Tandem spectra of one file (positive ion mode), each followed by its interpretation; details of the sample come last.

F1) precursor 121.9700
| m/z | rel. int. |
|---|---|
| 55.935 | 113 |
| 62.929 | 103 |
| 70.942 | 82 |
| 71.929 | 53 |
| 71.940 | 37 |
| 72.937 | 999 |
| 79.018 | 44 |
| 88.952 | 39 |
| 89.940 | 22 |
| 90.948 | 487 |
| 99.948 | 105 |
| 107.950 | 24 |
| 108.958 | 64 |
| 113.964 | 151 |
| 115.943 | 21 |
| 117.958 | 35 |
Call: Likely inorganic or metal-containing ion. (p = 0.80). RT 135 s.

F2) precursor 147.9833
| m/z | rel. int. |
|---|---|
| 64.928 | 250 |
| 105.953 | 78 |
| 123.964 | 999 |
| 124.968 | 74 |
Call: Likely inorganic or metal-containing ion. (p = 0.80). RT 159 s.

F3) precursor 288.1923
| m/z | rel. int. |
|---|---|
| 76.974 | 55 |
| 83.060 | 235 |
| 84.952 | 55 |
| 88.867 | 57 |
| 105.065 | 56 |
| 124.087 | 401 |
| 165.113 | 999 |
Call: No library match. Formula: undetermined. RT 356 s.

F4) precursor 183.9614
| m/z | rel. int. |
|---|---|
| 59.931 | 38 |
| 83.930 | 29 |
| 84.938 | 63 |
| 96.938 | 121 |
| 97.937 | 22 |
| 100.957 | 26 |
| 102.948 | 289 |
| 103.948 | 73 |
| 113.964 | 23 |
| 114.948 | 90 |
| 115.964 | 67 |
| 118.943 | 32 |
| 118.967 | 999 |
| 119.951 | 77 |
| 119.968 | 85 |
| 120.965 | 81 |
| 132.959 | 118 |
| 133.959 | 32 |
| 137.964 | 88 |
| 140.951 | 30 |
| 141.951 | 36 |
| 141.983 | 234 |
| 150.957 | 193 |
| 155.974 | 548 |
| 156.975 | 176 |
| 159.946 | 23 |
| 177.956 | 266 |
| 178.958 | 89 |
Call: Likely inorganic or metal-containing ion. (p = 0.65). RT 356 s.

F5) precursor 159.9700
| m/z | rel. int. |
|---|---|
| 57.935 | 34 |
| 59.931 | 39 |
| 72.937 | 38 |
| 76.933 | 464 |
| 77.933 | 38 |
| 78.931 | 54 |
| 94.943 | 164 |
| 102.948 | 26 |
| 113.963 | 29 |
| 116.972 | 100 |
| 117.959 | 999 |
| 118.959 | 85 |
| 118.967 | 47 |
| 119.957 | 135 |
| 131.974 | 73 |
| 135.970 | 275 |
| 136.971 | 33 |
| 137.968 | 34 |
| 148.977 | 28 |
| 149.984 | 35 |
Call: Likely inorganic or metal-containing ion. (p = 0.80). RT 359 s.

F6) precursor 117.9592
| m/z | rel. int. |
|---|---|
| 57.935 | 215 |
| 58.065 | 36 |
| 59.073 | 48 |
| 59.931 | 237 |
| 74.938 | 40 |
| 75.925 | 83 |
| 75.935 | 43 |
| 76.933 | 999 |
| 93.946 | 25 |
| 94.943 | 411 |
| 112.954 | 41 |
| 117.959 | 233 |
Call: Likely inorganic or metal-containing ion. (p = 0.80). RT 360 s.

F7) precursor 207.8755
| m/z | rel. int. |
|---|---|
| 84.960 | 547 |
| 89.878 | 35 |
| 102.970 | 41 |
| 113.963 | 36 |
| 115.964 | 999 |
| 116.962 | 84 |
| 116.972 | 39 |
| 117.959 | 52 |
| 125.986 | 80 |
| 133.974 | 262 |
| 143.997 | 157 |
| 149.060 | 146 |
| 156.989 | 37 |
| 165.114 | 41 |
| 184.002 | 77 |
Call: Likely inorganic or metal-containing ion. (p = 0.80). RT 376 s.

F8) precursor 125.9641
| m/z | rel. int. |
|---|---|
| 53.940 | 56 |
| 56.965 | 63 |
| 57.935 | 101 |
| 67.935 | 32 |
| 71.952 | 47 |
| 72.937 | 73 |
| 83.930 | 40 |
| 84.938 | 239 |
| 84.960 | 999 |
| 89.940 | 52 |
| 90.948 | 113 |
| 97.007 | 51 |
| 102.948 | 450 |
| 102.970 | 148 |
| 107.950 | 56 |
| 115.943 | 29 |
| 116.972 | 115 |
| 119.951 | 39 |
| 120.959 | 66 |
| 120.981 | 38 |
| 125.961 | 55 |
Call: Likely inorganic or metal-containing ion. (p = 0.80). RT 406 s.

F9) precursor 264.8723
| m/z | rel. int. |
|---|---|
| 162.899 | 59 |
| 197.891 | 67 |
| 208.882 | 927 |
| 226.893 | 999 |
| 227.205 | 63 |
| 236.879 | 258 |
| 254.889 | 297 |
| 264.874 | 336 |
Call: Likely inorganic or metal-containing ion. (p = 0.80). RT 422 s.

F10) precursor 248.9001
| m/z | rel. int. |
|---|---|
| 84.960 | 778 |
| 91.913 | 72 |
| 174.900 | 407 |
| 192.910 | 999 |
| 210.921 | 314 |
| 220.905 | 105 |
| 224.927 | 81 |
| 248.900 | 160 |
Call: Likely inorganic or metal-containing ion. (p = 0.80). RT 505 s.

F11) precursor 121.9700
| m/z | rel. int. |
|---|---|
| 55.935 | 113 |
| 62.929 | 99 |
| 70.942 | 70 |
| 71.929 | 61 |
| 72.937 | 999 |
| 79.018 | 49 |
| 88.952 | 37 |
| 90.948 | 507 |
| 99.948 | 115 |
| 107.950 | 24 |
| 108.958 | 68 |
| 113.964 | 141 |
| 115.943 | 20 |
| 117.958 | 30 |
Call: Likely inorganic or metal-containing ion. (p = 0.80). RT 613 s.

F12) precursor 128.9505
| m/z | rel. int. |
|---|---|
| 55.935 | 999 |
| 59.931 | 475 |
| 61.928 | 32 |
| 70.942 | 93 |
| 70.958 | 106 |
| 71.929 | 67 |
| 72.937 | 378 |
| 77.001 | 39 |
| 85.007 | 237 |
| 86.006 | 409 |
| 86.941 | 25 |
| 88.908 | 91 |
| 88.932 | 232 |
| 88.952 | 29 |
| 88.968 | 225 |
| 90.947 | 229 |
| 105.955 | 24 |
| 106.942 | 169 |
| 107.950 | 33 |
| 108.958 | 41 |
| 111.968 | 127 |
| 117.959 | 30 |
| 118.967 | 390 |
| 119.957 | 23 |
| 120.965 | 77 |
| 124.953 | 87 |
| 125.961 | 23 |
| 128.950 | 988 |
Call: Likely inorganic or metal-containing ion. (p = 0.80). RT 619 s.

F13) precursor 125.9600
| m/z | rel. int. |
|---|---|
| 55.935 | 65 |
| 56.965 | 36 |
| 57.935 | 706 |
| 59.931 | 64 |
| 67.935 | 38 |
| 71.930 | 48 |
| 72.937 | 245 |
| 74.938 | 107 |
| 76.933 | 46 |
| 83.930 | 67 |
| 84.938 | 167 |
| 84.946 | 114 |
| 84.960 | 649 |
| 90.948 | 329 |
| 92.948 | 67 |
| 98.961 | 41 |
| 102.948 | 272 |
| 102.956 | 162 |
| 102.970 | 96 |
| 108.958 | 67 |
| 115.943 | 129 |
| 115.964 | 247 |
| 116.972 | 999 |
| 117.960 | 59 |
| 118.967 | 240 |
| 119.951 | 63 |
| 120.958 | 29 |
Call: Likely inorganic or metal-containing ion. (p = 0.80). RT 619 s.

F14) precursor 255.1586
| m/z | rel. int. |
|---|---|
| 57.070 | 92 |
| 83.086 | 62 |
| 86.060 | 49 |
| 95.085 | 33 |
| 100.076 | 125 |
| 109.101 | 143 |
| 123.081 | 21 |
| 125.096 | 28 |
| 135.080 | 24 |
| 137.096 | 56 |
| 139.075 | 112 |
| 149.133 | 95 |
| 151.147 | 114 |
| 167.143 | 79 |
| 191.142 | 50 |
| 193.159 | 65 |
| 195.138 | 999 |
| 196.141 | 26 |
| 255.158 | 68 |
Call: Ion C14H23O4+, likely [M+H]+ of C14H22O4; structure open. (p = 0.90). RT 620 s.
Assigned peaks: 57.070 C4H9+ (loss of C10H14O4); 83.086 C6H11+ (loss of C8H12O4); 109.101 C8H13+ (loss of C6H10O4); 137.096 C9H13O+ (loss of C5H10O3); 139.075 C8H11O2+ (loss of C6H12O2); 149.133 C11H17+ (loss of C3H6O4); 151.147 C11H19+ (loss of C3H4O4); 167.143 C11H19O+ (loss of C3H4O3); 191.142 C13H19O+ (loss of CH2O2 + H2O); 193.159 C13H21O+ (loss of CH2O3); 195.138 C12H19O2+ (loss of C2H4O2); 255.158 C14H23O4+ precursor

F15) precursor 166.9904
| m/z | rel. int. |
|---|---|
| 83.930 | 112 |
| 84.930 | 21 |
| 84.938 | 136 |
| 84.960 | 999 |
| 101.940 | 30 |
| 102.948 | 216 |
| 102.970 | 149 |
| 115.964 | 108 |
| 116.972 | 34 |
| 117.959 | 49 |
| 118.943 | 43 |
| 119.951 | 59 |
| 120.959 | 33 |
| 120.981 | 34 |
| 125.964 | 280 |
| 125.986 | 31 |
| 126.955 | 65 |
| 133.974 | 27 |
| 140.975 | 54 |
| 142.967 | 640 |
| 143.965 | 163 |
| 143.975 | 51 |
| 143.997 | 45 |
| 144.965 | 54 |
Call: Likely inorganic or metal-containing ion. (p = 0.80). RT 866 s.

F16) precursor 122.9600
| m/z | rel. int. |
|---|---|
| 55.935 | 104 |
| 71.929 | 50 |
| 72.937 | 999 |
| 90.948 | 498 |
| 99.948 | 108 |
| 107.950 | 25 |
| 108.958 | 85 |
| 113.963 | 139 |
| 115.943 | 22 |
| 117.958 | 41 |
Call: Likely inorganic or metal-containing ion. (p = 0.80). RT 871 s.

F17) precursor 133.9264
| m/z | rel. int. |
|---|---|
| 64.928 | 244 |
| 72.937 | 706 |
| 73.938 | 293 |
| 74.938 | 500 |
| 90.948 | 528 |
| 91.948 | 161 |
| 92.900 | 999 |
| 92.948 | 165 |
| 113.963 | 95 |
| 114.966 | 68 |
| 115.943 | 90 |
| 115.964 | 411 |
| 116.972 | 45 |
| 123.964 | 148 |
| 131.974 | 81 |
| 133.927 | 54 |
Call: Likely inorganic or metal-containing ion. (p = 0.80). RT 873 s.

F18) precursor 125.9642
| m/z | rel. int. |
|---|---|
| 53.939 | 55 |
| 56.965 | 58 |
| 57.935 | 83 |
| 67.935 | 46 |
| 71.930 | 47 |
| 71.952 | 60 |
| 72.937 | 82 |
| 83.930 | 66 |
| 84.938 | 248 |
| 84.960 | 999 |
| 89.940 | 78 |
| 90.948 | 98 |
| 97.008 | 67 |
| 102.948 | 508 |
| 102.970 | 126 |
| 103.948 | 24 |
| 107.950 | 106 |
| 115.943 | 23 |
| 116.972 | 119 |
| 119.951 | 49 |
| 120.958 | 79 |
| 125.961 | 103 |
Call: Likely inorganic or metal-containing ion. (p = 0.80). RT 891 s.

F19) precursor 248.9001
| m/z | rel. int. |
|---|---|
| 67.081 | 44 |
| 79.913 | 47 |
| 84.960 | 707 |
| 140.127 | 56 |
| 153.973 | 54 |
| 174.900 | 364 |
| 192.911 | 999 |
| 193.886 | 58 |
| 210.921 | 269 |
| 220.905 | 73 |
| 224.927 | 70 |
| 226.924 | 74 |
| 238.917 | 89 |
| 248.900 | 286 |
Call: Likely inorganic or metal-containing ion. (p = 0.80). RT 901 s.

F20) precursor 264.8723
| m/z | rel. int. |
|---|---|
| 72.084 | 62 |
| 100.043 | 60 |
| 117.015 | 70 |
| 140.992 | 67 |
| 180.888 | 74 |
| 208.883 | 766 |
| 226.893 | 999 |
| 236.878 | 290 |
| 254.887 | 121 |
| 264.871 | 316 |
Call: Likely inorganic or metal-containing ion. (p = 0.80). RT 902 s.

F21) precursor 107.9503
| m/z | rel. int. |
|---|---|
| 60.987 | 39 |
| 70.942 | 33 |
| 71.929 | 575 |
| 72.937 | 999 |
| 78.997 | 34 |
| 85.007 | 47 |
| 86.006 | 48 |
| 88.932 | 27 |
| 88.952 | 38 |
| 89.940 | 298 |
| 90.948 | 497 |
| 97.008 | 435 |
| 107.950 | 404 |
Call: Likely inorganic or metal-containing ion. (p = 0.80). RT 903 s.

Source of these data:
Mass spectrometer: Q Exactive
This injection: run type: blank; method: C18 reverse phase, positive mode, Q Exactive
Study: ONR Primary - Stool
